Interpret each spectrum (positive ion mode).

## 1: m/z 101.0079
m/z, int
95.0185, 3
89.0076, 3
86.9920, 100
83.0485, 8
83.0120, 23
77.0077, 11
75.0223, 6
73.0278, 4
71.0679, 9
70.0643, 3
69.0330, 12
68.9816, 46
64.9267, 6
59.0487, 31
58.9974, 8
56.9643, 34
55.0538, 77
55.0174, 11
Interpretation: Likely magnesium adduct ion: MgC2H5O3+. A better scan would help confirm this. Confidence 0.95. tR 237 s.

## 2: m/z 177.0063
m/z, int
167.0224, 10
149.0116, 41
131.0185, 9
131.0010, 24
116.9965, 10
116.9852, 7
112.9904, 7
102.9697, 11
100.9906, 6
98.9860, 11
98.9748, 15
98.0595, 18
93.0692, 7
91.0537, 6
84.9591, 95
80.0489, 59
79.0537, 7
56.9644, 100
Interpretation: Likely calcium adduct ion: CaC4H9O5+. Confidence 0.90. tR 237 s.

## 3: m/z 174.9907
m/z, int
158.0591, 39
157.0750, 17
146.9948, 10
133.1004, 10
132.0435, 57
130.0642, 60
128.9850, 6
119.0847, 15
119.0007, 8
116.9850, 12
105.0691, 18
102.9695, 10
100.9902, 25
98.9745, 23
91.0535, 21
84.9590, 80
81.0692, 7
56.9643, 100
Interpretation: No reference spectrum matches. Formula: undetermined. Precursor loses C2H2O3 to 100.9902. tR 237 s.

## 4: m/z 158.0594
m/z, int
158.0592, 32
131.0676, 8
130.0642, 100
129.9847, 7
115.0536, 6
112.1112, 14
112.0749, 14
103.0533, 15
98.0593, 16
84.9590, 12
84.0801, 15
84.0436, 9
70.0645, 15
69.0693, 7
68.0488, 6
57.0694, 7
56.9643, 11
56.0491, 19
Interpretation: Ion formula probably C10H8NO+. May be an in-source fragment. tR 237 s.

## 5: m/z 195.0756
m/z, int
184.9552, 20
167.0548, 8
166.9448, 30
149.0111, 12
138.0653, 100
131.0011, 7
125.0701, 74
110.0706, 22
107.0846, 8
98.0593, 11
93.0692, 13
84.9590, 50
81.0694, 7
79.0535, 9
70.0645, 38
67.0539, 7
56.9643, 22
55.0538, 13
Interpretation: Ion formula probably C9H11N2O3+. tR 237 s.

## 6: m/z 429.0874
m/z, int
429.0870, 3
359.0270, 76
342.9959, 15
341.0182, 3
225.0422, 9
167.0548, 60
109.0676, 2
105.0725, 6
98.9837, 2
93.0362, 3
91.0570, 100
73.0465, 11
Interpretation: Reads as siloxane background ion. Confidence 0.95. tR 237 s.

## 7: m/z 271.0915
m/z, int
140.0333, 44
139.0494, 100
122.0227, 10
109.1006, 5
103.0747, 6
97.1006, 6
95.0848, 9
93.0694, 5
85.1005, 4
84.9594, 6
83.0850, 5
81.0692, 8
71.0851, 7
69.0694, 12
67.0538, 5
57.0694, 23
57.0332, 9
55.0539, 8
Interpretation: Likely formula C11H14N2O6 ([M+H]+, ion C11H15N2O6+). Confidence 0.87. tR 238 s.
Fragment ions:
- m/z 140.0333 C6H6NO3+ loss of C5H9NO3
- m/z 139.0494 C6H7N2O2+ loss of C5H8O4
- m/z 122.0227 C6H4NO2+ loss of C5H11NO4
- m/z 109.1006 C8H13+ loss of C3H2N2O6
- m/z 103.0747 C5H11O2+ loss of C6H4N2O4
- m/z 97.1006 C7H13+ loss of C4H2N2O6
- m/z 95.0848 C7H11+ loss of C4H4N2O6
- m/z 93.0694 C7H9+ loss of C4H6N2O6
- m/z 83.0850 C6H11+ loss of C5H4N2O6
- m/z 81.0692 C6H9+ loss of C5H6N2O6
- m/z 71.0851 C5H11+
- m/z 69.0694 C5H9+
- m/z 67.0538 C5H7+
- m/z 57.0694 C4H9+
- m/z 57.0332 C3H5O+
- m/z 55.0539 C4H7+
Structure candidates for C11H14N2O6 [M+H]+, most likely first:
- 9% NC(=O)c1cccn(C2OC(CO)C(O)C2O)c1=O
- 8% 1 Beta-ribofuranosylpyridin-4-one 3-carboxamide, NC(=O)c1cn(C2OC(CO)C(O)C2O)ccc1=O
- 83% something else

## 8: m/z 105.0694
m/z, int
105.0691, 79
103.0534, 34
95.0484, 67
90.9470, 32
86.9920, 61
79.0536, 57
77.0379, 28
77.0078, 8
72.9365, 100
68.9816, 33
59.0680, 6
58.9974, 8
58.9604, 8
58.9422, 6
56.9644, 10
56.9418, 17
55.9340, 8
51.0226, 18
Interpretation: Ion formula probably C8H9+. tR 238 s.

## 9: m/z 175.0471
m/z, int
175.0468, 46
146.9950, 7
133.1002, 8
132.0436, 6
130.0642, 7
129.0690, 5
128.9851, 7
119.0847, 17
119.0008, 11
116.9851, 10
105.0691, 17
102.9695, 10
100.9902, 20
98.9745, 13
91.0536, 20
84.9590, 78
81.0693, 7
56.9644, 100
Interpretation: The ion is C7H8N2NaO2+. Another ion of the same compound would help confirm this. Some main peaks are unassigned, so the spectrum may be mixed. tR 239 s.

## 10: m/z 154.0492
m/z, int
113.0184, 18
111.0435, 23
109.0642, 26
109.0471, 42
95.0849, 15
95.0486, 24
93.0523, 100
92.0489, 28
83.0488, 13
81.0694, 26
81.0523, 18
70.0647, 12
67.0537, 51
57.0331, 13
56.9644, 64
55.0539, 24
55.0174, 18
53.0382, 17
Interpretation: Ion formula probably C7H8NO3+. Some main peaks are unassigned, so the spectrum may be mixed. tR 240 s.

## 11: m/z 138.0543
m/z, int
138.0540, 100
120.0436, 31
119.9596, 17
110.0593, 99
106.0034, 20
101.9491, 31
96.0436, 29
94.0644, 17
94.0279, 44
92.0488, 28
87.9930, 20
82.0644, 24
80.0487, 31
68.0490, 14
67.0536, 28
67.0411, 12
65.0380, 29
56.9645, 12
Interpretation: Tentatively 1-(2-hydroxyethyl)pyrrole-2-carboxylic acid, O=C(O)c1cccn1CCO or a related isomer (C7H9NO3, [M+H-H2O]+). Confidence 0.51. tR 240 s.
Fragment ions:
- m/z 138.0540 precursor
- m/z 120.0436 C7H6NO+ loss of H2O
- m/z 110.0593 C6H8NO+ loss of CO
- m/z 96.0436 C5H6NO+ loss of C2H2O
- m/z 94.0644 C6H8N+ loss of CO2
- m/z 94.0279 C5H4NO+ loss of C2H4O
- m/z 92.0488 C6H6N+ loss of CH2O2
- m/z 82.0644 C5H8N+ loss of C2O2
- m/z 80.0487 C5H6N+ loss of C2H2O2
- m/z 68.0490 C4H6N+ loss of C3H2O2
- m/z 67.0536 C5H7+ loss of C2HNO2
- m/z 65.0380 C5H5+ loss of C2H3NO2
Structure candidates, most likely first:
- 27% 1-(2-hydroxyethyl)pyrrole-2-carboxylic acid, O=C(O)c1cccn1CCO as [M+H-H2O]+
- 3% 4,5-dihydro-1H-pyrano[3,4-b]pyrrol-7-one, O=C1OCCc2cc[nH]c21 as [M+H]+
- 70% something else

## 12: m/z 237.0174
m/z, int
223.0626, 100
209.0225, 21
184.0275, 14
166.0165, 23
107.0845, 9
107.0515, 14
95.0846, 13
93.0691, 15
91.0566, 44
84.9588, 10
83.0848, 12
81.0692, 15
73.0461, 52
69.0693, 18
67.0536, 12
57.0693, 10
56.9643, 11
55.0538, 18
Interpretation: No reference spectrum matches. Formula: undetermined. Precursor loses CO to 209.0225. By mass alone: 69.0693 C5H9+, 67.0536 C5H7+, 57.0693 C4H9+, 55.0538 C4H7+. tR 240 s.

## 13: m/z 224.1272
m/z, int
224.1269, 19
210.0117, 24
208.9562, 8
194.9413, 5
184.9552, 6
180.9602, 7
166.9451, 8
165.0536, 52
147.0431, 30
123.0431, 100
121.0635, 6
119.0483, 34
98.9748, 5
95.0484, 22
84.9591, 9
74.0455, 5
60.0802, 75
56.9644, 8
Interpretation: Likely tyrosine betaine, C[N+](C)(C)C(Cc1ccc(O)cc1)C(=O)O (C12H18NO3, [M]+). Likely class: Carboxylic acids and derivatives. Confidence 0.73. tR 241 s.
Fragment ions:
- m/z 224.1269 precursor
- m/z 165.0536 C9H9O3+ (*C(Cc1ccc(O)cc1)C(=O)O)
- m/z 147.0431 C9H7O2+ loss of C3H11NO
- m/z 123.0431 C7H7O2+ loss of C5H11NO
- m/z 121.0635 C8H9O+ loss of C4H9NO2
- m/z 119.0483 C8H7O+ loss of C4H11NO2
- m/z 95.0484 C6H7O+ (*c1ccc(O)cc1)
- m/z 60.0802 C3H10N+ protonated trimethylamine
Structure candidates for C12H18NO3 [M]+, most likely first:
- 73% tyrosine betaine, C[N+](C)(C)C(Cc1ccc(O)cc1)C(=O)O
- 27% something else

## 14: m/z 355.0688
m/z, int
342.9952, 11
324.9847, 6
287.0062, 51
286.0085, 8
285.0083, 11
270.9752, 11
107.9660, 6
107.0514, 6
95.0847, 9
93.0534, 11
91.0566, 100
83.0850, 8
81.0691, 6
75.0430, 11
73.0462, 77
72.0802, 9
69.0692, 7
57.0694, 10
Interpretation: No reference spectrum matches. Formula: undetermined. Precursor loses C5H8 to 287.0062. By mass alone: 95.0847 C7H11+, 93.0534 C3H9O3+, 83.0850 C6H11+, 81.0691 C6H9+, 75.0430 C3H7O2+, 72.0802 C4H10N+, 69.0692 C5H9+, 57.0694 C4H9+. tR 241 s.

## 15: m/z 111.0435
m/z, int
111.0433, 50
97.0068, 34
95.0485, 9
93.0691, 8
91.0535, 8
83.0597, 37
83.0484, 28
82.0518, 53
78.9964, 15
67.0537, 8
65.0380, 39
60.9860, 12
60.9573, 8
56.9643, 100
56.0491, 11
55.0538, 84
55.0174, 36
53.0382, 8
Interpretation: Likely formula C6H6O2 ([M+H]+, ion C6H7O2+). tR 241 s.

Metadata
Species: Homo sapiens
Instrument: Orbitrap Fusion Lumos
Method: C18 HSS T3, positive mode
Group: suite 1 material B
Material: plasma (NIST RM 8231 suite)
Extract: cold ethanol protein precipitation
Project: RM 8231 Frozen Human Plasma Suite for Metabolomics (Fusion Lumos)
